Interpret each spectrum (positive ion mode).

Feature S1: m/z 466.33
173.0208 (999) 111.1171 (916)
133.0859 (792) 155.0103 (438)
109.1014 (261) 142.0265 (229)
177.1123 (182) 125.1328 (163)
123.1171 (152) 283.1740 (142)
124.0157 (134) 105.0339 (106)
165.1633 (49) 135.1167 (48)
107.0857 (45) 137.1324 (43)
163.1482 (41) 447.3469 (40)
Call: Fragments with one fitting formula: 133.0859 C6H13O3+, 125.1328 C9H17+, 123.1171 C9H15+, 111.1171 C8H15+, 109.1014 C8H13+. Possible markers: 133.0859 (polyethylene glycol unit). Elutes at 332 s.

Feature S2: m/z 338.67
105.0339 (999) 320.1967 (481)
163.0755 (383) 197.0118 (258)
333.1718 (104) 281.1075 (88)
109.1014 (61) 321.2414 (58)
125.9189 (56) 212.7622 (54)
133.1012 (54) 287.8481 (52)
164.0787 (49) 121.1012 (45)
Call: Fragments with one fitting formula: 133.1012 C10H13+, 109.1014 C8H13+. Elutes at 334 s.

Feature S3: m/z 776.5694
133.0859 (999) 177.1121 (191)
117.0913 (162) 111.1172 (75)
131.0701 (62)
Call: Fragments with one fitting formula: 133.0859 C6H13O3+, 131.0701 C6H11O3+, 117.0913 C6H13O2+, 111.1172 C8H15+. Possible markers: 133.0859 (polyethylene glycol unit). Elutes at 335 s.

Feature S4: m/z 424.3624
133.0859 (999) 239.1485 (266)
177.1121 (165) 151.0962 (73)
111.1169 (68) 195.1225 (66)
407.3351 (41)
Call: Fragments with one fitting formula: 133.0859 C6H13O3+, 111.1169 C8H15+. Possible markers: 133.0859 (polyethylene glycol unit). Elutes at 338 s.

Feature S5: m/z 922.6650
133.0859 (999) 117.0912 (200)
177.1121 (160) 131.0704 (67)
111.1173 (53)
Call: Fragments with one fitting formula: 133.0859 C6H13O3+, 131.0704 C6H11O3+, 117.0912 C6H13O2+, 111.1173 C8H15+. Possible markers: 133.0859 (polyethylene glycol unit). Elutes at 349 s.

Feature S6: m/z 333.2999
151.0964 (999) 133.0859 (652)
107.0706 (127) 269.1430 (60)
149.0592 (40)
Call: Fragments with one fitting formula: 133.0859 C6H13O3+, 107.0706 C4H11O3+. Possible markers: 133.0859 (polyethylene glycol unit). Elutes at 352 s.

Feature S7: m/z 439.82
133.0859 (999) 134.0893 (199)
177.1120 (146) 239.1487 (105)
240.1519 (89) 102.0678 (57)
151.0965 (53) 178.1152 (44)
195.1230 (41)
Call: Fragments with one fitting formula: 151.0965 C6H15O4+, 133.0859 C6H13O3+. Possible markers: 133.0859 (polyethylene glycol unit). Elutes at 355 s.

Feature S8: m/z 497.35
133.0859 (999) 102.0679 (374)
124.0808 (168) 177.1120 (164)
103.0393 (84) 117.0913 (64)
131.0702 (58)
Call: Fragments with one fitting formula: 133.0859 C6H13O3+, 131.0702 C6H11O3+, 117.0913 C6H13O2+, 103.0393 C4H7O3+. Possible markers: 133.0859 (polyethylene glycol unit). Elutes at 356 s.

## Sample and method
Organisms in the study include: Homo sapiens, Felis catus
Acquired on: qExactive
Study design: Swab samples from skin, mouth, stool, fermented foods and household surfaces were collected from people who ferment foods at home, to study the chemical ecology of home food fermentation. Samples were analysed by untargeted LC-MS/MS within 48 hours of collection.
This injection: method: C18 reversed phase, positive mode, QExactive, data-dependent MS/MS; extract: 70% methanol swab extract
Project: Fermentation Festival Samples GNPS
Repository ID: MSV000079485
